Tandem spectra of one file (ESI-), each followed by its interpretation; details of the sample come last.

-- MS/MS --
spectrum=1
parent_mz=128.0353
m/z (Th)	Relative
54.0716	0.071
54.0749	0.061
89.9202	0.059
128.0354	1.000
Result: Composition C5H6NO3-; not identified further. This scan alone may not settle the call. Elutes at 224 s. Collision energy 20.

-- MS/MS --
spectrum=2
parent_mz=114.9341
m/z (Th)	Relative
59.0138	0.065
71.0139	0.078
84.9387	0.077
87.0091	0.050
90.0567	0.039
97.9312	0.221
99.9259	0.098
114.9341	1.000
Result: Not annotated. The spectrum may be mixed. Elutes at 218 s. Collision energy 40.

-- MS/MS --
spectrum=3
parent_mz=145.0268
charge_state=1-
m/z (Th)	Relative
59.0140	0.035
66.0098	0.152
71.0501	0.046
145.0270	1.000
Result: Ion formula probably C5HN6-. This scan alone may not settle the call. Elutes at 222 s. Collision energy 40.

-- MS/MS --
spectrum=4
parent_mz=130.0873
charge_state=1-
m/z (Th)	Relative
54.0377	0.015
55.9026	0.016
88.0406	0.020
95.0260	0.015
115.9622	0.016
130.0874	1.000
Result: Composition C6H12NO2-; not identified further. Elutes at 221 s. Collision energy 20.

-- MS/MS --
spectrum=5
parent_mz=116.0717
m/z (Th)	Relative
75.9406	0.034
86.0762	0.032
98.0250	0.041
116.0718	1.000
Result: Ion formula probably C5H10NO2-. Elutes at 224 s. Collision energy 30.

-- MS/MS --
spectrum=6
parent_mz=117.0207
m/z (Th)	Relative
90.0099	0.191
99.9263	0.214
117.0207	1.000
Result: Reads as inorganic or metal-containing ion. This scan alone may not settle the call. (p = 0.78). Elutes at 223 s. Collision energy 40.

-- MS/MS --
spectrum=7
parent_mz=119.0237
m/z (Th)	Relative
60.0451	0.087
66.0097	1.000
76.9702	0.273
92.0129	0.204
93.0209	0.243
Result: Neutral losses: HCN to 92.0129. Elutes at 222 s. Collision energy 40.

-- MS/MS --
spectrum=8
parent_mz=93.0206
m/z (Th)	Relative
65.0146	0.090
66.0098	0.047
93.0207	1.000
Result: C3HN4-; most likely C3H2N4 as [M-H]-. No structure assigned. Elutes at 217 s. Collision energy 40.

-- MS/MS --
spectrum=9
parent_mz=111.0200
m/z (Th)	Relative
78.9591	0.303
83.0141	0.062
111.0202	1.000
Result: Ion formula probably C4H3N2O2-. Elutes at 220 s. Collision energy 30.

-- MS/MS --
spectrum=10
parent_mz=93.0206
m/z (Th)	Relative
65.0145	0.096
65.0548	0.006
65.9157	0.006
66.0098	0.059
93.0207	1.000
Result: C3HN4-; most likely C3H2N4 as [M-H]-. No structure assigned. Elutes at 222 s. Collision energy 40.

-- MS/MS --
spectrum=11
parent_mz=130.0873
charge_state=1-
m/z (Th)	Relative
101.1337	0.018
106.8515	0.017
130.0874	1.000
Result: Composition C6H12NO2-; not identified further. This scan alone may not settle the call. Elutes at 226 s. Collision energy 20.

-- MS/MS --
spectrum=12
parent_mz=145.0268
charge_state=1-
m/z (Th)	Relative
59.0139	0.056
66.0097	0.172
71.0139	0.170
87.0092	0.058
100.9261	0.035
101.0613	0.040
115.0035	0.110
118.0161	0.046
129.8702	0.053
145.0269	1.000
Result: C5HN6-; most likely C5H2N6 as [M-H]-. No structure assigned. The spectrum may be mixed. Elutes at 217 s. Collision energy 40.

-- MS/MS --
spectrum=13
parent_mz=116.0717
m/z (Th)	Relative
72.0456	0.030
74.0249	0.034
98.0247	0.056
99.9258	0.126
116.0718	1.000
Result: C5H10NO2-; most likely C5H11NO2 as [M-H]-. No structure assigned. Elutes at 218 s. Collision energy 30.

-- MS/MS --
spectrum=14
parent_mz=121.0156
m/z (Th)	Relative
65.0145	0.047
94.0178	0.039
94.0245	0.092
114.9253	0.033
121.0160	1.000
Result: Ion formula probably C4HN4O-. This scan alone may not settle the call. Elutes at 221 s. Collision energy 40.

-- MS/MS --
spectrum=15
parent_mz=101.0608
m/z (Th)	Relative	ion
52.9537	0.215
59.0139	0.333	C2H3O2- loss of C3H6
73.0297	0.768	C3H5O2- loss of C2H4
81.0206	0.297
101.0609	1.000	precursor
Result: C5H9O2-; most likely C5H10O2 as [M-H]-. No structure assigned. (p = 0.89) The spectrum may be mixed. Elutes at 218 s. Collision energy 50.
Possible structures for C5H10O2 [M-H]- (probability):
  34% 2-methylcyclobutane-1,1-diol, CC1CCC1(O)O
  7% Ethyl propionate, CCOC(=O)CC
  59% not listed

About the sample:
Instrument: Thermo Orbitrap Exploris 120
Preparation in this study: Colon (25 mg) homogenised in cold 80% methanol, dried, reconstituted; HILIC ( Premier ZHILIC) on Orbitrap Exploris 120, negative ESI, m/z 70-1050, pooled QC runs.
This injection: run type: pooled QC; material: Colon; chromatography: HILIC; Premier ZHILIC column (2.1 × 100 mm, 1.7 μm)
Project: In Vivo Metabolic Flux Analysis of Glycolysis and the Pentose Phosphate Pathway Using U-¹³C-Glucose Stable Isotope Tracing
